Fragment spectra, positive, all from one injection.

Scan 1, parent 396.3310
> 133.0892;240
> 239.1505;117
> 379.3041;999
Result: Ion formula probably C20H46NO6+. A better scan would help confirm this. Estimated probability 0.81. It comes off at 1.2 min.
Peak formulas, by exact mass: 379.3041 = C20H43O6+ loss of NH3

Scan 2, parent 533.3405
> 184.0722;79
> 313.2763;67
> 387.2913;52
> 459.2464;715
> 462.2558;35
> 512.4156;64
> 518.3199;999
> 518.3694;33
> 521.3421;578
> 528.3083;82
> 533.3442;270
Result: Candidate ion formulas, none certain: C26H49N2O9+ (66% of fragment height). It comes off at 1.6 min.

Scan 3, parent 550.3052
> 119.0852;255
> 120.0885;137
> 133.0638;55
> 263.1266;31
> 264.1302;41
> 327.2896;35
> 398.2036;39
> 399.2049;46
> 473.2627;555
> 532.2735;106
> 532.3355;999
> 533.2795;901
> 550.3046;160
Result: Ion formula probably C33H42NO6+. The selected precursor is its M+2 isotope peak. It comes off at 2.2 min.

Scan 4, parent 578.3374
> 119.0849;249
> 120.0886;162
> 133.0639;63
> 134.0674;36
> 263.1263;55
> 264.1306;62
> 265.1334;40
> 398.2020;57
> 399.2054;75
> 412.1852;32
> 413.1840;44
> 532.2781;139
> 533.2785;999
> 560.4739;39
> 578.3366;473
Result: Precursor loses C2H7N to 533.2785. Fragments with one fitting formula: 119.0849 C9H11+. It comes off at 2.8 min.

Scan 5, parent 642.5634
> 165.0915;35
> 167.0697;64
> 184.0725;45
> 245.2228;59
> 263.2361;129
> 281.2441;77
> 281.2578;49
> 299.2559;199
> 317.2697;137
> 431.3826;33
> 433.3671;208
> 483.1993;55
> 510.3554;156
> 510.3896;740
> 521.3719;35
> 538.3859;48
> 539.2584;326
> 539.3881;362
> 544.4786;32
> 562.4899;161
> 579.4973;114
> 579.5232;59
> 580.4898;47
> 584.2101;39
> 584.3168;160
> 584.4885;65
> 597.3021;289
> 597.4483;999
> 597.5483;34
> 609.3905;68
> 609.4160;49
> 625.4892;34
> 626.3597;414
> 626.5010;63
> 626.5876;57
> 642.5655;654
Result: Ion formula probably C38H76NO6+. Much of the strong signal is not assigned to this ion. It comes off at 3.0 min.

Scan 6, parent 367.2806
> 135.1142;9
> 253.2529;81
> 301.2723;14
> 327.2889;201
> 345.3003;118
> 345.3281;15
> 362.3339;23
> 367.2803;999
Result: Ion formula probably C20H40NaO4+. Estimated probability 0.60. It comes off at 3.1 min.
Peak formulas, by exact mass: 253.2529 = C17H33O+; 301.2723 = C18H37O3+ loss of C2H3NaO; 327.2889 = C20H39O3+ loss of HNaO; 367.2803 = C20H40NaO4+ (precursor)

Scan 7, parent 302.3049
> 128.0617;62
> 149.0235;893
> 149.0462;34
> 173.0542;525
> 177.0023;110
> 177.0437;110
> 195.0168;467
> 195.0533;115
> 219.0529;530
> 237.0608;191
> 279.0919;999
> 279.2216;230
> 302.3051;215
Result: Ion formula probably C18H40NO2+. A better scan would help confirm this. Much of the strong signal is not assigned to this ion. It comes off at 3.2 min.

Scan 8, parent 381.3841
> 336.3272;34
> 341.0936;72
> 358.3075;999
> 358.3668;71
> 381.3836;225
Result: Ion formula probably C24H49N2O+. A better scan would help confirm this. It comes off at 3.9 min.

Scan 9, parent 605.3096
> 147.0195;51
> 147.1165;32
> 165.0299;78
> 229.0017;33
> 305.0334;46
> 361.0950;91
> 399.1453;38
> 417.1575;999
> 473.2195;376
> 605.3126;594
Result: C33H51O6P2+; most likely C33H50O6P2 as [M+H]+. No structure assigned. Estimated probability 0.73. It comes off at 4.6 min.
Peak formulas, by exact mass: 147.0195 = C5H8O3P+; 305.0334 = C11H15O6P2+; 361.0950 = C15H23O6P2+; 417.1575 = C19H31O6P2+; 473.2195 = C23H39O6P2+; 605.3126 = C33H51O6P2+ (precursor)
Ranked candidates for C33H50O6P2 [M+H]+: Bis (2,4-di-tert-butylphenyl) pentaerythritol diphosphite, CC(C)(C)c1ccc(OP2OCC3(CO2)COP(Oc2ccc(C(C)(C)C)cc2C(C)(C)C)OC3)c(C(C)(C)C)c1: 30%; CC(C)(C)c1cccc(C(C)(C)C)c1OP1OCC2(CO1)COP(Oc1c(C(C)(C)C)cccc1C(C)(C)C)OC2: 11%; CC(C)Cc1ccc(OP2OCC3(COP(Oc4ccc(C(C)(C)C)cc4CC(C)C)OC3)CO2)c(C(C)(C)C)c1: 8%; other: 51%

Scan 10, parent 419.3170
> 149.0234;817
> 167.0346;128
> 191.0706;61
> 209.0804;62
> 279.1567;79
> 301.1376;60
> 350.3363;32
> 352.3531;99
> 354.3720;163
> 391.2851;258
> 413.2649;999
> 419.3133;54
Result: Composition C26H43O4+; not identified further. Estimated probability 0.98. It comes off at 5.0 min.
Peak formulas, by exact mass: 149.0234 = C8H5O3+; 167.0346 = C8H7O4+; 191.0706 = C11H11O3+; 209.0804 = C11H13O4+; 391.2851 = C24H39O4+ loss of C2H4; 419.3133 = C26H43O4+ (precursor)

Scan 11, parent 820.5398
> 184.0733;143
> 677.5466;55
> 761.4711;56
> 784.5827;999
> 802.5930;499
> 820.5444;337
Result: Ion formula probably C46H79NO9P+. A better scan would help confirm this. Much of the strong signal is not assigned to this ion. It comes off at 5.3 min.

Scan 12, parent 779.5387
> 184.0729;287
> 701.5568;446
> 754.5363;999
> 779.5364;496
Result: Ion formula probably C44H77NO8P+. The selected precursor is its M+1 isotope peak. It comes off at 5.5 min.

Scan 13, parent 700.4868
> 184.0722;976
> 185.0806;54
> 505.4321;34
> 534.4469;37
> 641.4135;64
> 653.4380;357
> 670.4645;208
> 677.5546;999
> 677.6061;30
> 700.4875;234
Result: Ion formula probably C38H71NO8P+. Estimated probability 0.72. It comes off at 5.5 min.
Peak formulas, by exact mass: 184.0722 = C5H15NO4P+; 185.0806 = C9H13O4+; 641.4135 = C35H62O8P+ loss of C3H9N; 653.4380 = C36H64NO7P+•; 700.4875 = C38H71NO8P+ (precursor)

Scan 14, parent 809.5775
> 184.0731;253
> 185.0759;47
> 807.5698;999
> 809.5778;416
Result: Ion formula probably C45H82N2O8P+. Another ion of the same compound would help confirm this. It comes off at 6.1 min.

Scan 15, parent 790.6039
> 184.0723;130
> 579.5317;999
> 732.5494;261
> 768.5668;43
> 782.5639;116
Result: Ion formula probably C45H86NNaO6P+. Another ion of the same compound would help confirm this. It comes off at 6.3 min.

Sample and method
Source: Homo sapiens
Study design: Human plasma lipidomics after dietary interventions: a saturated versus monounsaturated fat diet for 4 weeks, or overfeeding for 2 weeks. Runs are mostly individual plasma samples plus reference pooled samples.
Sample metadata: material: plasma
Title: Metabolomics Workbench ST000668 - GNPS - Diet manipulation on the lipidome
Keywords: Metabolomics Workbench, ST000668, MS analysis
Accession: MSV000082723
